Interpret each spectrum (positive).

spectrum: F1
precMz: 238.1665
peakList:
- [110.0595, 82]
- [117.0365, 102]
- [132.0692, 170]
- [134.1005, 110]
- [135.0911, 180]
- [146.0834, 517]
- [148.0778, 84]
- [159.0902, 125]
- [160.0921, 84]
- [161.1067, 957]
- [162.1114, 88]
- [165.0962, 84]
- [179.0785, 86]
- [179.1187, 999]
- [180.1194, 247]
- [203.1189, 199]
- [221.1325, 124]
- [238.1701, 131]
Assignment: Likely Argvalin, CC(C)c1ncc(CCCN=C(N)N)[nH]c1=O (C11H19N5O, [M+H]+). Retention time: 2.6 min.
Peak formulas, by exact mass: 110.0595: C6H8NO+; 132.0692: C8H8N2+•; 135.0911: C8H11N2+; 146.0834: C9H10N2+•; 161.1067: C10H13N2+; 179.1187: C10H15N2O+ from *CCCc1cnc(C(C)C)c(=O)[nH]1
Chance of each structure for C11H19N5O [M+H]+: 0.71 Argvalin, CC(C)c1ncc(CCCN=C(N)N)[nH]c1=O; 0.29 other

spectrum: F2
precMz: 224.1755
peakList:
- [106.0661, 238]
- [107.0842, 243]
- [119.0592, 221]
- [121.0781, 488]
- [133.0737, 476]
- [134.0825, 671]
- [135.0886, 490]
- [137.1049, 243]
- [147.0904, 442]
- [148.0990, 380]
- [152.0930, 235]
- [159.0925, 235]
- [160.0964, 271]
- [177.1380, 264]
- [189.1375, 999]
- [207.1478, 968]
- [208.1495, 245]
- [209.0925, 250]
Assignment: Best ion formula, uncertain: C12H22N3O+. Some main peaks are unassigned, so the spectrum may be mixed. Retention time: 2.7 min.

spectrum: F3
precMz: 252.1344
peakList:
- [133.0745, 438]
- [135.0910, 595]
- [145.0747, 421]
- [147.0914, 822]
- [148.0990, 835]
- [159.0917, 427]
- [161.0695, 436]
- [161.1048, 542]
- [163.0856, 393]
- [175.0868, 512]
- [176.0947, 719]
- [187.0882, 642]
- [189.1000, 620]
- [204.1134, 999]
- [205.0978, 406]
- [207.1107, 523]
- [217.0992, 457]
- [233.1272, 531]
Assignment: Best ion formula, uncertain: C12H18N3O3+. Retention time: 2.9 min.
Peak formulas, by exact mass: 135.0910: C8H11N2+; 145.0747: C9H9N2+; 147.0914: C9H11N2+; 148.0990: C9H12N2+•; 159.0917: C10H11N2+; 163.0856: C9H11N2O+; 175.0868: C10H11N2O+; 176.0947: C10H12N2O+•; 204.1134: C11H14N3O+; 205.0978: C11H13N2O2+

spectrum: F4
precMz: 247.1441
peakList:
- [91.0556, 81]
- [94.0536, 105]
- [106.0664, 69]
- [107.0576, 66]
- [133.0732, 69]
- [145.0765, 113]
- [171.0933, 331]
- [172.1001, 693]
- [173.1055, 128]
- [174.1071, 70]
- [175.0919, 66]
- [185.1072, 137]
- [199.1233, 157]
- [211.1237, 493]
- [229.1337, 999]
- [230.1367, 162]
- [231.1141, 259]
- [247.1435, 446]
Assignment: Best ion formula, uncertain: C14H19N2O2+. Retention time: 3.3 min.
Peak formulas, by exact mass: 94.0536: C5H6N2+•; 145.0765: C9H9N2+; 172.1001: C11H12N2+•; 185.1072: C12H13N2+; 199.1233: C13H15N2+; 211.1237: C14H15N2+; 229.1337: C14H17N2O+; 231.1141: C13H15N2O2+; 247.1435: C14H19N2O2+ precursor

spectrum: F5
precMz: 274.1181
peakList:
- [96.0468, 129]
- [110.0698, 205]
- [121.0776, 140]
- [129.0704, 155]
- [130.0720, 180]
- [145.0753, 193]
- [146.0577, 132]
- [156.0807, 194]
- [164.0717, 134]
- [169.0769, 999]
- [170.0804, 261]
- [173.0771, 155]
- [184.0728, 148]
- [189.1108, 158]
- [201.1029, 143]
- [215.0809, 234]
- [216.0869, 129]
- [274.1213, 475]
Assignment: Likely formula C14H15N3O3 ([M+H]+, ion C14H16N3O3+). A better scan would help confirm this. Retention time: 3.4 min.
Peak formulas, by exact mass: 129.0704: C10H9+; 145.0753: C9H9N2+; 156.0807: C11H10N+; 164.0717: C9H10NO2+; 169.0769: C11H9N2+; 184.0728: C7H10N3O3+; 201.1029: C12H13N2O+; 215.0809: C12H11N2O2+; 274.1213: C14H16N3O3+ precursor
Chance of each structure for C14H15N3O3 [M+H]+: 0.14 NC(=O)CC1NC(C(=O)O)Cc2c1[nH]c1ccccc21 (in silico); 0.86 other

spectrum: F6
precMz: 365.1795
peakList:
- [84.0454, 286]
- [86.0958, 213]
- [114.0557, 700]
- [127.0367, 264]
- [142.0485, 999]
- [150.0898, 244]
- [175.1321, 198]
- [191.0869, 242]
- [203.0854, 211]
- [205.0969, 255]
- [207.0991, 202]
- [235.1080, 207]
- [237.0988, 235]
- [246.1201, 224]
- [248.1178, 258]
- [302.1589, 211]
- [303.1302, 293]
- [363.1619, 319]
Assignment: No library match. Formula: undetermined. Small ions: 114.0557 C5H8NO2+, 86.0958 C5H12N+, 84.0454 C4H6NO+. Possible markers: 86.0958 (leucine or isoleucine immonium), 84.0454 (glutamate or glutamine fragment). Retention time: 3.4 min.

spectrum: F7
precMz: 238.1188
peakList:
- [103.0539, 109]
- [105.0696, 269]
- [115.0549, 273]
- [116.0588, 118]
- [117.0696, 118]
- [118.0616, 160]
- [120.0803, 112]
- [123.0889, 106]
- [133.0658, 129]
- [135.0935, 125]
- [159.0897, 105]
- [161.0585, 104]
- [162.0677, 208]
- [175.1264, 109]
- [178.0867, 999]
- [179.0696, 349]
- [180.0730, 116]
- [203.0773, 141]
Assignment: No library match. Tentative formulas, best first: C11H16N3O3+ (score 0.38, explains 79%). Small ions: 120.0803 C8H10N+, 117.0696 C9H9+, 105.0696 C8H9+, 103.0539 C8H7+. Retention time: 3.4 min.

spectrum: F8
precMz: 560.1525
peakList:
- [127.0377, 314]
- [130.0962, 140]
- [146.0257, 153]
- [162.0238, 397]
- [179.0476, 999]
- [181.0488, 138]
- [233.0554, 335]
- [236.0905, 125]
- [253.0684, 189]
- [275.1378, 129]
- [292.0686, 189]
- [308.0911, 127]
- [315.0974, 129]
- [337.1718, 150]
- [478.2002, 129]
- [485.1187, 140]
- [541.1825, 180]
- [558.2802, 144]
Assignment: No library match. Formula: undetermined. Neutral losses: C2H5NO2 to 485.1187. Small ions: 130.0962 C5H12N3O+. Retention time: 3.5 min.

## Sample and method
Organism: Solanum tuberosum
Acquired on: maXis Impact
Sample: strain: Atlantic; method: C18 reversed-phase, positive polarity, maXis Impact; treatment: Chips; flesh color: White; material: potato tuber
Dataset: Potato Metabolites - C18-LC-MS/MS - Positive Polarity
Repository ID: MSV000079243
